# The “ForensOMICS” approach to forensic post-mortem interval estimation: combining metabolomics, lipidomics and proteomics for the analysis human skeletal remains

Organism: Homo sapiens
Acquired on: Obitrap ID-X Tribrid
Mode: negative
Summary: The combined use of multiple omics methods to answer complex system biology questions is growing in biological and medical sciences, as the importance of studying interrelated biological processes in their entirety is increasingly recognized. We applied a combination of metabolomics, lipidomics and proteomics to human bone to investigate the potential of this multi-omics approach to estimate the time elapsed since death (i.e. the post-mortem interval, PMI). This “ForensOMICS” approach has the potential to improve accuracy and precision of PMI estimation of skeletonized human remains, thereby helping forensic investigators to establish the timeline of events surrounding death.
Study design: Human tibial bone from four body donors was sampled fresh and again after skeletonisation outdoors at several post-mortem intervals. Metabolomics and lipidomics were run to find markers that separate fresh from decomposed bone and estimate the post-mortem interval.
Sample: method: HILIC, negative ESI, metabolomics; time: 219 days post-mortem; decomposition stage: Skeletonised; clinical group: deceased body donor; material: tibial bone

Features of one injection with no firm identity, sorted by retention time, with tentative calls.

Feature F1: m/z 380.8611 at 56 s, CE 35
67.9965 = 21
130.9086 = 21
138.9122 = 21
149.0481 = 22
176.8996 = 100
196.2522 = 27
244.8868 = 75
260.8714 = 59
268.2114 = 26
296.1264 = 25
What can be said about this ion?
Likely inorganic or metal-containing ion. This scan alone may not settle the call. (p = 0.78) The spectrum may be mixed.

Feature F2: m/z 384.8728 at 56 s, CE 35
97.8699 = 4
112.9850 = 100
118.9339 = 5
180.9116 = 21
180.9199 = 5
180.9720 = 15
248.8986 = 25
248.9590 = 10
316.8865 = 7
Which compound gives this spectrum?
Likely inorganic or metal-containing ion. (p = 0.80) The spectrum may be mixed.

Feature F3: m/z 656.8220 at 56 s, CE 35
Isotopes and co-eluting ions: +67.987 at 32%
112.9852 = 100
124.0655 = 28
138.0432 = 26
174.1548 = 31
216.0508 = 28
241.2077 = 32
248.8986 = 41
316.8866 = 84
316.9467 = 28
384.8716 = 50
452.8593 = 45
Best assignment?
Likely inorganic or metal-containing ion. (p = 0.80)
